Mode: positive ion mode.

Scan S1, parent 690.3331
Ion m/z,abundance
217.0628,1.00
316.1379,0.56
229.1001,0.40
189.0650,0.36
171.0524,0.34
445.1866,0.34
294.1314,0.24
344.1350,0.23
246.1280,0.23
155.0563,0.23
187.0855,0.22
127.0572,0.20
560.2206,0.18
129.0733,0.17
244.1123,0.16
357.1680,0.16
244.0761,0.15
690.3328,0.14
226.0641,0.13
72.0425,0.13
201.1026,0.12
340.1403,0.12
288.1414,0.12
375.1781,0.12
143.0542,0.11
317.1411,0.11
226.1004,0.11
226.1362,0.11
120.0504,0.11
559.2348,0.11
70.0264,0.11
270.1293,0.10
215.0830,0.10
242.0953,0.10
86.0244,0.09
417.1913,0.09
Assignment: No confident formula. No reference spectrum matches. It comes off at 2.6 min.

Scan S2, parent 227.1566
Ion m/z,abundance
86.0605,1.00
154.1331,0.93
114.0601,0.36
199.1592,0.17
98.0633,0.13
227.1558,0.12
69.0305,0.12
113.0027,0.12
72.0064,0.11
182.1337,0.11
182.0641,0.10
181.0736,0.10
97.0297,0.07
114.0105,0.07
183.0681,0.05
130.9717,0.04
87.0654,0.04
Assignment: Losses from the precursor: CH3NO to 182.1337. No confident formula. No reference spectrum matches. It comes off at 3.3 min.

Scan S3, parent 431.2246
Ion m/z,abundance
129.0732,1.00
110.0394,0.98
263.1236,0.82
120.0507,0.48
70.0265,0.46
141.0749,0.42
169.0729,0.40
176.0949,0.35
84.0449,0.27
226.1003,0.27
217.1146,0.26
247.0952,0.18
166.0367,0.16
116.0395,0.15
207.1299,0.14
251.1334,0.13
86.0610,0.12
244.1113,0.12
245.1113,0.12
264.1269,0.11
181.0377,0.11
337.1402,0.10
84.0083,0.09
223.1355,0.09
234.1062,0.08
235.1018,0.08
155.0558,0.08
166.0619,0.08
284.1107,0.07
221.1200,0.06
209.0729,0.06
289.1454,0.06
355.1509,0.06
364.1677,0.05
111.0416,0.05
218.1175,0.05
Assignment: Small ions: 84.0449 C4H6NO+, 84.0083 C3H2NO2+. Often a marker: 84.0449 (glutamate or glutamine fragment); isomers are possible. No confident formula. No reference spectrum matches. It comes off at 2.7 min.

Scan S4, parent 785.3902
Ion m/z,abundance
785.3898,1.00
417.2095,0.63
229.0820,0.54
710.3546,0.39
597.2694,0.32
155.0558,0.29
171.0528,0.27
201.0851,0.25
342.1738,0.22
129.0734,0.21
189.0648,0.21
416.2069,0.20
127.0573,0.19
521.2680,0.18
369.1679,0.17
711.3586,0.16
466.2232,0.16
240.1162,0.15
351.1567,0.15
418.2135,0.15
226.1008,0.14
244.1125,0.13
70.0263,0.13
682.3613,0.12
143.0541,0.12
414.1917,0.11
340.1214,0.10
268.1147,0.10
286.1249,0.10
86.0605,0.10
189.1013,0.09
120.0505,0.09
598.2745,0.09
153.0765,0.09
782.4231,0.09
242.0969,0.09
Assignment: Small ions: 86.0605 C4H8NO+. No confident formula. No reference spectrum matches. It comes off at 2.7 min.

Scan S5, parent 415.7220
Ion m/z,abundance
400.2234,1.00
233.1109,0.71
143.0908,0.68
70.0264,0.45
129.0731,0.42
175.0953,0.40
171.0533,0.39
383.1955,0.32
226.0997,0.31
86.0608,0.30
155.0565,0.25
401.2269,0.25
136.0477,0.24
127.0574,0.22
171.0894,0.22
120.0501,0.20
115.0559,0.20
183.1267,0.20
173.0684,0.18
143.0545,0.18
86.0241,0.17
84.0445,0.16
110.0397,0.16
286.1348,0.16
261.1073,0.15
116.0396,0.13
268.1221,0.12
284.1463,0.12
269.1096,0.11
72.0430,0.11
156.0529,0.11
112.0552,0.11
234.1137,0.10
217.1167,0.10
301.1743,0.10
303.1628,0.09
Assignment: Small ions: 86.0241 C3H4NO2+, 84.0445 C4H6NO+. Often a marker: 84.0445 (glutamate or glutamine fragment); isomers are possible. No confident formula. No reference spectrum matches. It comes off at 2.4 min.

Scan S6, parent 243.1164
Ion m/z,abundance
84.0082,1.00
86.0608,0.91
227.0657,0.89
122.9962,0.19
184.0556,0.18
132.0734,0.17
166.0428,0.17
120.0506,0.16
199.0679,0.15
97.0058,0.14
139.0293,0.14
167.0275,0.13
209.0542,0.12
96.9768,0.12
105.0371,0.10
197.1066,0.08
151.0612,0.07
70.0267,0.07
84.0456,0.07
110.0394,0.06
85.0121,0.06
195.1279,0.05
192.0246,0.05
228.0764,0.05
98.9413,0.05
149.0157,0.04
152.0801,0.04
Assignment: Small ions: 84.0082 C3H2NO2+. No confident formula. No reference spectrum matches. It comes off at 2.5 min.

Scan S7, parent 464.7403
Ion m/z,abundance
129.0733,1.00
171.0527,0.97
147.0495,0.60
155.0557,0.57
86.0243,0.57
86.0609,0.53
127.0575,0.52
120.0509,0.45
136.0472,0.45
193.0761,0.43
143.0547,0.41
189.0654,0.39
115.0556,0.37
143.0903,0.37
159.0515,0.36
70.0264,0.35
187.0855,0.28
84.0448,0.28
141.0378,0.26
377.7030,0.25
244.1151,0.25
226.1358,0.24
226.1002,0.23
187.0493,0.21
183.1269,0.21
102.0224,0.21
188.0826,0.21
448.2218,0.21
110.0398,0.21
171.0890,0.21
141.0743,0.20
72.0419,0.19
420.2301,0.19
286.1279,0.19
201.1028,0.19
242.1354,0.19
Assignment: Small ions: 84.0448 C4H6NO+. Often a marker: 84.0448 (glutamate or glutamine fragment); isomers are possible. No confident formula. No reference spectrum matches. It comes off at 2.5 min.

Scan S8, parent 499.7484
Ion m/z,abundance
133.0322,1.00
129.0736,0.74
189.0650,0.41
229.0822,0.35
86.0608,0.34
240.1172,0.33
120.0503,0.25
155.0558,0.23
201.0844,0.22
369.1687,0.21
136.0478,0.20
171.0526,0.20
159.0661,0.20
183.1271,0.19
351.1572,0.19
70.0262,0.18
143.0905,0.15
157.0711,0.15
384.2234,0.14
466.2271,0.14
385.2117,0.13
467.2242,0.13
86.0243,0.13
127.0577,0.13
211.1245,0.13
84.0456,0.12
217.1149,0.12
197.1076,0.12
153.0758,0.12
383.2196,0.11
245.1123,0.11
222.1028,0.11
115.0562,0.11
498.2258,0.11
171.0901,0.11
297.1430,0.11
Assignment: Small ions: 159.0661 C8H7N4+, 153.0758 C5H13O5+. No confident formula. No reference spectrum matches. It comes off at 2.8 min.

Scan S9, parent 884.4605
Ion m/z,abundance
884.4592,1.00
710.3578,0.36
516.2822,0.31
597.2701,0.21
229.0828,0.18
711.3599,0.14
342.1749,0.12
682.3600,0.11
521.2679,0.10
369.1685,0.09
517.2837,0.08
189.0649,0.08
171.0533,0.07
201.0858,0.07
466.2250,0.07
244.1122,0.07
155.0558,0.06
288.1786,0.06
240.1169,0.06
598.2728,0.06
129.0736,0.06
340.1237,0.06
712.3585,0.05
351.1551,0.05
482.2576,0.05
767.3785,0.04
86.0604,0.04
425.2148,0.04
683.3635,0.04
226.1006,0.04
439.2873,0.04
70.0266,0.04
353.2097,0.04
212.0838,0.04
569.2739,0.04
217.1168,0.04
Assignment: Small ions: 86.0604 C4H8NO+. No confident formula. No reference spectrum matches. It comes off at 3.0 min.

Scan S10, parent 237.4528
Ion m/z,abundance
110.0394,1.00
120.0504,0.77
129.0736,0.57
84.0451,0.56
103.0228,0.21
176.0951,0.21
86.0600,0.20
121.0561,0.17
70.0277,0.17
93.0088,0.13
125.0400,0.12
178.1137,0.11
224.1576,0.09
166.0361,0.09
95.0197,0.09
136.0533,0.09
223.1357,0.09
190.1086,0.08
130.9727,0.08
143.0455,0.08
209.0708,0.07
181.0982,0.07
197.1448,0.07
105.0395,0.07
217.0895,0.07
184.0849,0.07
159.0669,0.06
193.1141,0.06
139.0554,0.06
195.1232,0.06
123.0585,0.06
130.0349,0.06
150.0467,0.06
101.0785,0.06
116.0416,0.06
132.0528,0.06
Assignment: No confident formula. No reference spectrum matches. It comes off at 2.6 min.

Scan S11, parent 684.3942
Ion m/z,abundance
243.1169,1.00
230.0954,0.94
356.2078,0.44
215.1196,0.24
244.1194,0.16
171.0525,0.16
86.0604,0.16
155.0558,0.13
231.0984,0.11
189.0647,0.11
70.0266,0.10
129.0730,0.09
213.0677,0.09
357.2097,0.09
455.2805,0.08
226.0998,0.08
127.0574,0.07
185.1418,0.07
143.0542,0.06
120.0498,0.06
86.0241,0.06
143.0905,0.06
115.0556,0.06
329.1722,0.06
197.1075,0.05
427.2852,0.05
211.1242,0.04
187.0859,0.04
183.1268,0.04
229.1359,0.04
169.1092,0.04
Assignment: Small ions: 86.0604 C4H8NO+, 86.0241 C3H4NO2+. No confident formula. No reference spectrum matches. It comes off at 2.9 min.

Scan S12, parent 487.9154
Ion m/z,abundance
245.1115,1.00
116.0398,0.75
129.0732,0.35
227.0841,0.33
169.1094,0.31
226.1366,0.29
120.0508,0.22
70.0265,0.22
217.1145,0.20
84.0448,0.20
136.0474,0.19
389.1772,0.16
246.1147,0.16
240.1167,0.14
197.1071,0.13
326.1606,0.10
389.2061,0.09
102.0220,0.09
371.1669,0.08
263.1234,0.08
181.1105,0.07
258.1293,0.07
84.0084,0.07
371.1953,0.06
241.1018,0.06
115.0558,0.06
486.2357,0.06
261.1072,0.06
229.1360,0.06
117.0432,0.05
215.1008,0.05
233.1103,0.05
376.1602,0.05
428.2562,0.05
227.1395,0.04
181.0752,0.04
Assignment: Small ions: 84.0448 C4H6NO+, 84.0084 C3H2NO2+. Often a marker: 84.0448 (glutamate or glutamine fragment); isomers are possible. No confident formula. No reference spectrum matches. It comes off at 2.9 min.

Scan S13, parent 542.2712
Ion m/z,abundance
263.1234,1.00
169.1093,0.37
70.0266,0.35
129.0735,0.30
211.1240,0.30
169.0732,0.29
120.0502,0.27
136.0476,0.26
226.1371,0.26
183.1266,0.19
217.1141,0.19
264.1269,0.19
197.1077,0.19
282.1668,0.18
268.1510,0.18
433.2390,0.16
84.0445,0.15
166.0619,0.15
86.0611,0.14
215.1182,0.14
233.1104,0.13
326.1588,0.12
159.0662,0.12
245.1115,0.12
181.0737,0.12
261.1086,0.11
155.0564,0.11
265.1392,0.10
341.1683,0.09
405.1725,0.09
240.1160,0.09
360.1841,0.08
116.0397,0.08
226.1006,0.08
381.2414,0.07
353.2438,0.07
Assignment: Small ions: 159.0662 C8H7N4+, 84.0445 C4H6NO+. Often a marker: 84.0445 (glutamate or glutamine fragment); isomers are possible. No confident formula. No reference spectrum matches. It comes off at 3.1 min.

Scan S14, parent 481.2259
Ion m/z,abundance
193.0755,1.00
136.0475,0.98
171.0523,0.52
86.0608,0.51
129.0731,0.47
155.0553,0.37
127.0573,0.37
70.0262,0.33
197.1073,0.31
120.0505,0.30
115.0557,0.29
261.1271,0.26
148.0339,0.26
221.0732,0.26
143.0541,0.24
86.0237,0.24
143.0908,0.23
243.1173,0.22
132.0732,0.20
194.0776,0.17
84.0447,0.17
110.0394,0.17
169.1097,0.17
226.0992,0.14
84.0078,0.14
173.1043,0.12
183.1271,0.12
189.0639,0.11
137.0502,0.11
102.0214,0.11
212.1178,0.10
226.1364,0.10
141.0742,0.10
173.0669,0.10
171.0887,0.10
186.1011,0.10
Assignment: Small ions: 86.0237 C3H4NO2+, 84.0447 C4H6NO+, 84.0078 C3H2NO2+. Often a marker: 84.0447 (glutamate or glutamine fragment); isomers are possible. No confident formula. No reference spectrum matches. It comes off at 2.5 min.

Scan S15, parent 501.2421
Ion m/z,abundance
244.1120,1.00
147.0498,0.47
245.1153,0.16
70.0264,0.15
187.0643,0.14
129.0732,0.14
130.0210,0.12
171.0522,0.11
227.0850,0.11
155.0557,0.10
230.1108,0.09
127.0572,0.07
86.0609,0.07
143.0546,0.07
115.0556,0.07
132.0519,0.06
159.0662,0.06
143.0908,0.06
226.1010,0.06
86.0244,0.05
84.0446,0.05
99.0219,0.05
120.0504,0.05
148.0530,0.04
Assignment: Small ions: 159.0662 C8H7N4+, 84.0446 C4H6NO+. No confident formula. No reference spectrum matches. It comes off at 2.5 min.

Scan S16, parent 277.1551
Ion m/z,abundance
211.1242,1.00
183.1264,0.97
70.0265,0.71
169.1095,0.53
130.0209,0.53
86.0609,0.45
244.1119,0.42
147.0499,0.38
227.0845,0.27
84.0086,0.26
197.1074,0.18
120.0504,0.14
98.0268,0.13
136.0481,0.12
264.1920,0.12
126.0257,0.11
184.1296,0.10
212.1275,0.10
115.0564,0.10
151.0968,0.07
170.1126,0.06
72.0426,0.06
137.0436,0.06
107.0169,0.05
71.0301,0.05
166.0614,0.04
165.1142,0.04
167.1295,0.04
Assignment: Small ions: 84.0086 C3H2NO2+. No confident formula. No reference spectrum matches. It comes off at 2.6 min.

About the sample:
Organism listed for the study: Skin microbe isolates
Mass spectrometer: impact HD
Study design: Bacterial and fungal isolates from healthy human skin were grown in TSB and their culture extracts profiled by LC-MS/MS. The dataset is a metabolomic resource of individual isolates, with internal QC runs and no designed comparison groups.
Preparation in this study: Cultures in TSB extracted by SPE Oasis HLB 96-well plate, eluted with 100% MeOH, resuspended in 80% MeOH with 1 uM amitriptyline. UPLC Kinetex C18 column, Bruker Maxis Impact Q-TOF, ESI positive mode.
Material: culture extract of skin isolate
Extract: SPE HLB, 100% MeOH elution
Medium: TSB
Setting: human skin isolate
Data set: Human Skin Microbiome Isolates
Tags: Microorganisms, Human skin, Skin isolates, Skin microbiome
